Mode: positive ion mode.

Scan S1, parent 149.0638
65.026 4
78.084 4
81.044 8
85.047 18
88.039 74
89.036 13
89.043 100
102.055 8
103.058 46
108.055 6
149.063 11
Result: Composition C5H10NO4+; not identified further. What was isolated is the M+1 isotope of that ion. Elutes at 3.2 min.

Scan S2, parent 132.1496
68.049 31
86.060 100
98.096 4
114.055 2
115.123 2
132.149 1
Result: Composition C6H18N3+; not identified further. Much of the strong signal is not assigned to this ion. Elutes at 4.9 min.

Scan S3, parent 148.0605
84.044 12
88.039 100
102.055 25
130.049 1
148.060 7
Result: Tentatively glutamic acid, NC(CCC(=O)O)C(=O)O (C5H9NO4, [M+H]+). Class: Carboxylic acids and derivatives. Estimated probability 0.50. Elutes at 3.6 min.
Peak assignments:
  148.060 precursor
  102.055 C4H8NO2+ (loss of CH2O2)
  88.039 C3H6NO2+ (loss of C2H4O2)
  84.044 C4H6NO+ (loss of CH2O2 + H2O)
Possible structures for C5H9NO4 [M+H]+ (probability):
  glutamic acid, NC(CCC(=O)O)C(=O)O (0.50)
  CC(N)(CC(=O)O)C(=O)O (0.08)
  3-Aminopentanedioic acid, NC(CC(=O)O)CC(=O)O (0.07)
  N-methyl-d-aspartic acid, CNC(CC(=O)O)C(=O)O (0.03)
  other (0.32)

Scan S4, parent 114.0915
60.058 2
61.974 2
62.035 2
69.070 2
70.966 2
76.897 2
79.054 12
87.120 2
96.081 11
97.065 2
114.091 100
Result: Tentatively Caprolactam, OC1=NCCCCC1 or a related isomer (C6H11NO, [M+H]+). Estimated probability 0.54. Elutes at 4.0 min.
Peak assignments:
  114.091 precursor
  97.065 C6H9O+ (loss of NH3)
  96.081 C6H10N+ (loss of H2O)
  79.054 C6H7+ (loss of H2O + NH3)
  69.070 C5H9+ (loss of CH3NO)
Possible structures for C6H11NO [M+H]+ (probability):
  Caprolactam, OC1=NCCCCC1 (0.30)
  2-iminocyclohexan-1-ol, N=C1CCCCC1O (0.06)
  4-aminocyclohex-3-en-1-ol, NC1=CCC(O)CC1 (0.05)
  Cyclohexanone oxime, ON=C1CCCCC1 (0.05)
  other (0.54)

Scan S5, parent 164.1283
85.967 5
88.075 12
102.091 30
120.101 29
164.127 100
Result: Tentatively tris(2-hydroxyethyl)-methylazanium, C[N+](CCO)(CCO)CCO (C7H18NO3, [M]+). Class: Organonitrogen compounds. Estimated probability 0.70. Elutes at 4.6 min.
Peak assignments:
  164.127 precursor
  120.101 C5H14NO2+ (loss of C2H4O)
  102.091 C5H12NO+ (loss of C2H6O2)
  88.075 C4H10NO+ (loss of C3H8O2)
Possible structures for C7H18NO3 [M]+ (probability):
  tris(2-hydroxyethyl)-methylazanium, C[N+](CCO)(CCO)CCO (0.70)
  other (0.30)

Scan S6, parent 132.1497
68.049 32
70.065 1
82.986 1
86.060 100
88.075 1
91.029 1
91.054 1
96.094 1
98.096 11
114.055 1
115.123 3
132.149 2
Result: Composition C6H18N3+; not identified further. Much of the strong signal is not assigned to this ion. Elutes at 4.3 min.

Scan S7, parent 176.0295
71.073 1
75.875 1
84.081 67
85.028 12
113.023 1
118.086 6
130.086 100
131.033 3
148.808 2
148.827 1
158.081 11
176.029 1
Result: Unknown. Elutes at 4.6 min.

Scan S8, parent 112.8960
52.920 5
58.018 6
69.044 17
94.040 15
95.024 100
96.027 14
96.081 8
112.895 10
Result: No annotation. Elutes at 4.6 min.

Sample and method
Instrument: Thermo Fusion
Material: metabolite standards
Run type: standard
Method: positive ion mode
Dataset: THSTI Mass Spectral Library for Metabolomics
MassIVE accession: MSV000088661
